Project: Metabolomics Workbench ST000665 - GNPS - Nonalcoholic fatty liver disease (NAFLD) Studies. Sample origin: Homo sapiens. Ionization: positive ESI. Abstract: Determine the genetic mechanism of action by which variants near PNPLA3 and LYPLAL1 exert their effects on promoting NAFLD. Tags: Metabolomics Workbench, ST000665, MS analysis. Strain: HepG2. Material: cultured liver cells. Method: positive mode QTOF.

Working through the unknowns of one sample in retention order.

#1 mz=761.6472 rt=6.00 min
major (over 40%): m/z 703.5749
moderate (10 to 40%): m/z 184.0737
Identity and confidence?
Likely the lipid SM 38:0;O2 (C43H89N2O6P, [M+H]+).
Peak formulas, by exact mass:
- 184.0737 C5H15NO4P+
- 703.5749 C39H80N2O6P+ (loss of C4H10)

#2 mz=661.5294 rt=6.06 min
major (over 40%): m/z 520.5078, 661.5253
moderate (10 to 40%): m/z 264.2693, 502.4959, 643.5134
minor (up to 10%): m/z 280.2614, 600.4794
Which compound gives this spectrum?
Likely the lipid PE-Cer 34:1;O2 (C36H73N2O6P, [M+H]+).
Peak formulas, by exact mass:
- 264.2693 C18H34N+
- 502.4959 C34H64NO+ (loss of C2H10NO5P)
- 520.5078 C34H66NO2+ (loss of C2H8NO4P)
- 600.4794 C34H67NO5P+ (loss of C2H7NO)
- 661.5253 precursor

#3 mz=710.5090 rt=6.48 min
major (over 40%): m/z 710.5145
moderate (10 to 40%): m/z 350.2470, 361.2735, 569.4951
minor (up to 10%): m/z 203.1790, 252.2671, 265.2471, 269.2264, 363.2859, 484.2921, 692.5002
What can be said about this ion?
Ion formula probably C40H73NO7P+.
Peak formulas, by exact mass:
- 203.1790 C15H23+
- 269.2264 C20H29+
- 361.2735 C23H37O3+
- 569.4951 C38H65O3+ (loss of C2H8NO4P)
- 710.5145 precursor

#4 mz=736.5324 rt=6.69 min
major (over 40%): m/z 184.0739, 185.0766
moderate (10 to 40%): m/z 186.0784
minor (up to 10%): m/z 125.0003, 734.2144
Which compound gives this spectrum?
Ion C42H75NO7P+, likely [M+H]+ of C42H74NO7P; structure open. Likely class: Glycerophospholipids.
Peak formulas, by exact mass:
- 125.0003 C2H6O4P+
- 184.0739 C5H15NO4P+

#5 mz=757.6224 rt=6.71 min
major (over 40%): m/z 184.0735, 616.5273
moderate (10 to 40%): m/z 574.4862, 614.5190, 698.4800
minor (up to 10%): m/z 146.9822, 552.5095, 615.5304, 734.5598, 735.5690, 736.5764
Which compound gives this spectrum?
Tentatively the lipid SM 38:2;O2 (C43H85N2O6P, [M+H]+).
Peak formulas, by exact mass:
- 184.0735 C5H15NO4P+

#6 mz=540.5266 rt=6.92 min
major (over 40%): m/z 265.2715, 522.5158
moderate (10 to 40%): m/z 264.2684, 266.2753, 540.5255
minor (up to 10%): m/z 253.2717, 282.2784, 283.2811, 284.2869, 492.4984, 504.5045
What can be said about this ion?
Composition C34H68NO3+; not identified further. What was isolated is the M+2 isotope of that ion.

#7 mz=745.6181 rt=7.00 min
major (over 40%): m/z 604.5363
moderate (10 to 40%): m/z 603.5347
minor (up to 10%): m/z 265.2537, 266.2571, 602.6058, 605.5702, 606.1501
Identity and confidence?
Tentatively the lipid PE-Cer 40:1;O2 (C42H85N2O6P, [M+H]+).
Peak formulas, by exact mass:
- 265.2537 C18H33O+

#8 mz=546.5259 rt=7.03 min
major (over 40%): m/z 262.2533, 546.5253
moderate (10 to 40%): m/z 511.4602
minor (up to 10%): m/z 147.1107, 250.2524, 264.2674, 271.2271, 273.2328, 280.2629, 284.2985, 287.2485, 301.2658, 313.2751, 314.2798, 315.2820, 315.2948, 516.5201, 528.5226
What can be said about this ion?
Tentatively the lipid Cer 36:2;O2 (C36H69NO3, [M+H-H2O]+).
Peak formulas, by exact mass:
- 250.2524 C17H32N+
- 262.2533 C18H32N+
- 264.2674 C18H34N+
- 280.2629 C18H34NO+
- 546.5253 precursor

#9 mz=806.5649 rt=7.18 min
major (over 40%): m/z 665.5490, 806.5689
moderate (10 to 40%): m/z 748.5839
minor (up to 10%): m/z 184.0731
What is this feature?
Composition C46H81NO8P+; not identified further.

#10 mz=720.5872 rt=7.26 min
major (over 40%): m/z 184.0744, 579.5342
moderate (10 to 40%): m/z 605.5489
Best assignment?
Ion C40H83NO7P+, likely [M+H]+ of C40H82NO7P; structure open. Likely class: Glycerophospholipids. This scan alone may not settle the call.
Peak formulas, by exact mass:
- 184.0744 C5H15NO4P+
- 579.5342 C37H71O4+ (loss of C3H12NO3P)
- 605.5489 C39H73O4+ (loss of CH10NO3P)

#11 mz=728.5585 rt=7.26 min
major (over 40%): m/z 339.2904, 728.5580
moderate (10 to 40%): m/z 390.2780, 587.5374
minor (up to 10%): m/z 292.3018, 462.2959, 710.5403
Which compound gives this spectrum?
Tentatively the lipid PE O-36:3 (C41H78NO7P, [M+H]+).
Peak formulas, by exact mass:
- 339.2904 C21H39O3+
- 462.2959 C23H45NO6P+
- 587.5374 C39H71O3+ (loss of C2H8NO4P)
- 728.5580 precursor

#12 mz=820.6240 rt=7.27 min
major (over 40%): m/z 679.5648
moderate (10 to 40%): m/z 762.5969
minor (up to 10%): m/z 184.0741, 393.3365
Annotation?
Ion formula probably C48H87NO7P+.
Peak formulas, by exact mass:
- 184.0741 C5H15NO4P+
- 393.3365 C25H45O3+
- 762.5969 C46H83O6P+•

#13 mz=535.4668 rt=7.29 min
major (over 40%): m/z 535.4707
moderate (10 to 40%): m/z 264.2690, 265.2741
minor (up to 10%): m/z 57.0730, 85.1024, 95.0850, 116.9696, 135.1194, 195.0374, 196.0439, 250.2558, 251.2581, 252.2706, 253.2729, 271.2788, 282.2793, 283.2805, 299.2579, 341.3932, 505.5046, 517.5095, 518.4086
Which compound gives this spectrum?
Low-mass fragments fit 95.0850 C7H11+, 85.1024 C6H13+.

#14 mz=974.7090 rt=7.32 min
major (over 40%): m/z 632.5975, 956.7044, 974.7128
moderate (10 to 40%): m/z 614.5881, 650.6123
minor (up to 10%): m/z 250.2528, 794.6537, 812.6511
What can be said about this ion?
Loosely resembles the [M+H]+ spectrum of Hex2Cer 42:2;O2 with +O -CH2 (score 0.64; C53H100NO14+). Mass differences fit H2O to 956.7044.

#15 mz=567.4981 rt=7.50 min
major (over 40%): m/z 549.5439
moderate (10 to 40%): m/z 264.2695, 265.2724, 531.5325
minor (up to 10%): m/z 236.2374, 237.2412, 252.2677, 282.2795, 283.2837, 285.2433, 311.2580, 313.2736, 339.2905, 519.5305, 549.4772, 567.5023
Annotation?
Composition C35H67O5+; not identified further. Much of the strong signal is not assigned to this ion.

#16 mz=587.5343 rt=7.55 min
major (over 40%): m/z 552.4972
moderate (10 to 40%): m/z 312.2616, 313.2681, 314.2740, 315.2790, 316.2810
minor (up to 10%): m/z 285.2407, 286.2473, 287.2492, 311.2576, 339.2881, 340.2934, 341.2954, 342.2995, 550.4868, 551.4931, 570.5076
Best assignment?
Ranked ion formulas (unconfirmed): C34H71N2O5+ 0.69. Top candidate: [M+NH4]+ of C34H67NO5. Assuming C34H71N2O5+: fragments: 570.5076 C34H68NO5+, 552.4972 C34H66NO4+, 342.2995 C20H40NO3+, 315.2790 C21H35N2+, 311.2576 C19H35O3+, 287.2492 C19H31N2+. Mass differences fit H2O + NH3 to 552.4972.

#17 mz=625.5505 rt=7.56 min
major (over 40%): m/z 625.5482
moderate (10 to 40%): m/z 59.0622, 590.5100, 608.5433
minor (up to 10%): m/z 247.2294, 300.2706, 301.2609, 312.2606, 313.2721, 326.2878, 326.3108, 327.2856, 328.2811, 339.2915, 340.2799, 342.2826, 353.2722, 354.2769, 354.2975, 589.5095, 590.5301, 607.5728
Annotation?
Composition C37H73N2O5+; not identified further. This ion alone may not settle the call.

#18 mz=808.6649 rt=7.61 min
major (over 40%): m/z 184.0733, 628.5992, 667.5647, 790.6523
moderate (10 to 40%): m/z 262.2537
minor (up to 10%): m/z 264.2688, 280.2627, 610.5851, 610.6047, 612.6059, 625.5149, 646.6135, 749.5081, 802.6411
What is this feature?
Mass differences fit H2O to 790.6523, C6H12O6 to 628.5992.

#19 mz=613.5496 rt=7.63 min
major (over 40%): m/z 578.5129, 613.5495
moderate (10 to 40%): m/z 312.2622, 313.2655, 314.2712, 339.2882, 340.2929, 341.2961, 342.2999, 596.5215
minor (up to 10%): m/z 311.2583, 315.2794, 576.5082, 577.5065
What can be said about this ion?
Mass differences fit NH3 to 596.5215, H2O + NH3 to 578.5129.

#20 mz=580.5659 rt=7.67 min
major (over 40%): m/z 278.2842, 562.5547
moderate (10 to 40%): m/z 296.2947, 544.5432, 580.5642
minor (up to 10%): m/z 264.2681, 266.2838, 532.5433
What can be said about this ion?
Tentatively the lipid Cer 37:1;O2 (C37H73NO3, [M+H]+).
Peak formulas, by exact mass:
- 264.2681 C18H34N+
- 266.2838 C18H36N+
- 278.2842 C19H36N+
- 296.2947 C19H38NO+
- 544.5432 C37H70NO+ (loss of 2 H2O)
- 562.5547 C37H72NO2+ (loss of H2O)
- 580.5642 precursor

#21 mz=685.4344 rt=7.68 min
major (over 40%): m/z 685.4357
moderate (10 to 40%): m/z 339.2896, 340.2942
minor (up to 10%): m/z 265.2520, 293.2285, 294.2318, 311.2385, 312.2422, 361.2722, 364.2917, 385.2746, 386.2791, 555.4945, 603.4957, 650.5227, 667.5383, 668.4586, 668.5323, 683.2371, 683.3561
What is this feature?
Ion formula probably C42H63NaO4P+. This ion alone may not settle the call.

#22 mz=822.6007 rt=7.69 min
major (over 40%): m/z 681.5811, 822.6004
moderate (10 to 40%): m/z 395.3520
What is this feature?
Composition C47H85NO8P+; not identified further.
